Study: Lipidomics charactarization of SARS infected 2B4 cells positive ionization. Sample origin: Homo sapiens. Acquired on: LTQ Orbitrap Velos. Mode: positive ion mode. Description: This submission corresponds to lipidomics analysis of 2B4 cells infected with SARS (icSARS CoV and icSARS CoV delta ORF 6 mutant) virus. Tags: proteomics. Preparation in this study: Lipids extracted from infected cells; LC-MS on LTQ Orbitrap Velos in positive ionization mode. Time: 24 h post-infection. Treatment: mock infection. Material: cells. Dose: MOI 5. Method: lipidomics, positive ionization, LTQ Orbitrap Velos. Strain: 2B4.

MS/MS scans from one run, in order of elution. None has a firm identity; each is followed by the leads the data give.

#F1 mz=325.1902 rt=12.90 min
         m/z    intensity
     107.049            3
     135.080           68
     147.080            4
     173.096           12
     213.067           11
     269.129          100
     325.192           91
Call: Low-mass fragments fit 135.080 C9H11O+. Candidate ion formulas, none certain: C19H30ClO2+ (score 0.17, explains 100%).

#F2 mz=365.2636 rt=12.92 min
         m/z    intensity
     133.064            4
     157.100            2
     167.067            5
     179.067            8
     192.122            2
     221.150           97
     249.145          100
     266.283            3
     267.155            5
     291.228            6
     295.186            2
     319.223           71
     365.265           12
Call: Mass differences fit C2H6O to 319.223. Candidate ion formulas, none certain: C20H36F3O2+ (score 0.18, explains 88%).

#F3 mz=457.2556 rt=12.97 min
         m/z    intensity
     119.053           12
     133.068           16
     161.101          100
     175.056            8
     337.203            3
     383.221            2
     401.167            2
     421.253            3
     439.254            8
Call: Best ion formula, uncertain: C27H37O6+. A better scan would help confirm this. Much of the strong signal is not assigned to this ion.

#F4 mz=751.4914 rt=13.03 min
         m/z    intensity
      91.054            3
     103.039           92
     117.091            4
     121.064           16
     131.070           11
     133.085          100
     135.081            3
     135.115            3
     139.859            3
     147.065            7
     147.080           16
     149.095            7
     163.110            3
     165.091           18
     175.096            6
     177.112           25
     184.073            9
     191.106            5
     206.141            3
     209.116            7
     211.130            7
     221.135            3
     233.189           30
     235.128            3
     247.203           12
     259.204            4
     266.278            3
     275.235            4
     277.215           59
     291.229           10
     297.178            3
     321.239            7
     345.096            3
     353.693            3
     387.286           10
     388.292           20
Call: Low-mass fragments fit 133.085 C6H13O3+, 131.070 C6H11O3+, 121.064 C8H9O+, 103.039 C4H7O3+. Commonly read as 133.085 (polyethylene glycol unit), though other structures fit.

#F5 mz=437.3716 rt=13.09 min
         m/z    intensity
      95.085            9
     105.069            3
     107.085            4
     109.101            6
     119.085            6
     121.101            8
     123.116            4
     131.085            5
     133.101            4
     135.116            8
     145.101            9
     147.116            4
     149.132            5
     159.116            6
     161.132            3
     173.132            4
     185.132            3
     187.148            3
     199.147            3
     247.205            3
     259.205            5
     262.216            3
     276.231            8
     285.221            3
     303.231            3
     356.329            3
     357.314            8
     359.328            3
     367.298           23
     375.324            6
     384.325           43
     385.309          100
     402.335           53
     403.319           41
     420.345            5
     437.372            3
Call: Mass differences fit H2O + NH3 to 402.335. Best ion formula, uncertain: C26H49N2O3+. A better scan would help confirm this.

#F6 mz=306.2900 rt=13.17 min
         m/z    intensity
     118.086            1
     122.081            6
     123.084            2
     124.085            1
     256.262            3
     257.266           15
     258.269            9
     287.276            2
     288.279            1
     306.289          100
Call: Not annotated.

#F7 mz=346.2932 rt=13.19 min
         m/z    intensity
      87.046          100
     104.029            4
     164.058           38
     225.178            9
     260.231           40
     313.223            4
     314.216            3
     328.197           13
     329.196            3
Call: Composition C19H40NO4+; not identified further. A better scan would help confirm this. Much of the strong signal is not assigned to this ion.

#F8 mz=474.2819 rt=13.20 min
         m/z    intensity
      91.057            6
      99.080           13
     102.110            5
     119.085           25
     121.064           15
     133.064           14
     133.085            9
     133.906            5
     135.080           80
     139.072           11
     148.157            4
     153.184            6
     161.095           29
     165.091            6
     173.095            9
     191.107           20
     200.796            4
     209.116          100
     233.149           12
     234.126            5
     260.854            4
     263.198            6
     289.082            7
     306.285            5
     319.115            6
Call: Main product ions: 209.116 C12H17O3+, 191.107 C12H15O2+, 161.095 C11H13O+, 135.080 C9H11O+, 121.064 C8H9O+, 119.085 C9H11+. C27H40NO6+; most likely C27H36O6 as [M+NH4]+. No structure assigned. Likely class: Benzene and substituted derivatives. Confidence 0.84.

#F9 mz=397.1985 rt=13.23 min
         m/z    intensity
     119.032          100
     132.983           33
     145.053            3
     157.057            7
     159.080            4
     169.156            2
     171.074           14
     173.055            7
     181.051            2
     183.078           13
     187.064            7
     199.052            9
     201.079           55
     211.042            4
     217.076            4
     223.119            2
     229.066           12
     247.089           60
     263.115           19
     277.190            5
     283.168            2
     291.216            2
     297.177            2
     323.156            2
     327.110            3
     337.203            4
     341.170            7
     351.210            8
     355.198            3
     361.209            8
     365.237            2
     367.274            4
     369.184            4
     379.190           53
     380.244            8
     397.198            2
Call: Best ion formula, uncertain: C24H29O5+. A better scan would help confirm this. Much of the strong signal is not assigned to this ion.

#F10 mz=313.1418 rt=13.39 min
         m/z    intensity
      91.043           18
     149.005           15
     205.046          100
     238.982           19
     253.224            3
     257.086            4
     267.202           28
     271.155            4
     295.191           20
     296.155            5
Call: Composition C19H21O4+; not identified further. A better scan would help confirm this. Much of the strong signal is not assigned to this ion.

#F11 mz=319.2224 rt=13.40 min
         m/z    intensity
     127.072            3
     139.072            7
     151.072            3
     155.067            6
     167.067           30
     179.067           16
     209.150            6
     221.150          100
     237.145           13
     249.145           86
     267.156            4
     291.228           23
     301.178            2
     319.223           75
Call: Mass differences fit CO to 291.228. Candidate ion formulas, none certain: C18H32NaO3+ (score 0.18, explains 86%).

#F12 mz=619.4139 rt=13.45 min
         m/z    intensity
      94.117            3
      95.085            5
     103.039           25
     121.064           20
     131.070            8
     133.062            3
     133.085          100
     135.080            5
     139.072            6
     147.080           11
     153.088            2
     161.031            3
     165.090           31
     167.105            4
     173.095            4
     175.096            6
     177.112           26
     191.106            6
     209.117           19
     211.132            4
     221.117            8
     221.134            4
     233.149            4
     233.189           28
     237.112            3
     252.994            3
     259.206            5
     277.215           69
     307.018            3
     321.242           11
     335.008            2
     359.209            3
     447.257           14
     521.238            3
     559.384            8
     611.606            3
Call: Best ion formula, uncertain: C34H60NaO8+. This spectrum alone may not be enough to confirm it. Confidence 0.52.

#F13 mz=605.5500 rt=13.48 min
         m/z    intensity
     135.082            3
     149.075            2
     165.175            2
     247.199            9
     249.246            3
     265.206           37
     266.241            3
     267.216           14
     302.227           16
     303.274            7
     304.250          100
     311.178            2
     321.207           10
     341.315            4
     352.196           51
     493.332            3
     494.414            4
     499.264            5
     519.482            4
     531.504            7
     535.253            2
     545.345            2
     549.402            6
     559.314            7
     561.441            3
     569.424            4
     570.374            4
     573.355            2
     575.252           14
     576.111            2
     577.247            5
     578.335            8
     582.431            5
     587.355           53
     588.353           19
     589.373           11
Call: Composition C39H73O4+; not identified further. A better scan would help confirm this. Much of the strong signal is not assigned to this ion.

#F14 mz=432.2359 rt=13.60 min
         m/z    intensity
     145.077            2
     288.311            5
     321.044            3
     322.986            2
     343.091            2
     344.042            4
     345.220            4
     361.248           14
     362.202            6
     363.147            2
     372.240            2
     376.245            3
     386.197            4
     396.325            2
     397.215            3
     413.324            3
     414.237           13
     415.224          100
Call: Best ion formula, uncertain: C24H34NO6+. A better scan would help confirm this. Much of the strong signal is not assigned to this ion.

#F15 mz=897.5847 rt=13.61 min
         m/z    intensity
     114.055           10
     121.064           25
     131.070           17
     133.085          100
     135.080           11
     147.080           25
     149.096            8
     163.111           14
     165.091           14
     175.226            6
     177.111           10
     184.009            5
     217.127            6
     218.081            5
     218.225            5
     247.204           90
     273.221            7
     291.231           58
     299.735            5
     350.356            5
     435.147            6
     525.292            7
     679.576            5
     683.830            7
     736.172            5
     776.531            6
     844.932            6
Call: Low-mass fragments fit 163.111 C11H15O+, 135.080 C9H11O+, 133.085 C6H13O3+, 131.070 C6H11O3+, 121.064 C8H9O+. Commonly read as 133.085 (polyethylene glycol unit), though other structures fit.

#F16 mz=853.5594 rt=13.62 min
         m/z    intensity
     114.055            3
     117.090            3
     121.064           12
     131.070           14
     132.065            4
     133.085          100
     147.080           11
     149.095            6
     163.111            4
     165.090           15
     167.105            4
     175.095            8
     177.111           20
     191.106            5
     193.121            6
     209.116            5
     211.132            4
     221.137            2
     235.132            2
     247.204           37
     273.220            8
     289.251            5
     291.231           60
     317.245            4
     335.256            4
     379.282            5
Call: Low-mass fragments fit 133.085 C6H13O3+, 131.070 C6H11O3+, 121.064 C8H9O+. Commonly read as 133.085 (polyethylene glycol unit), though other structures fit.
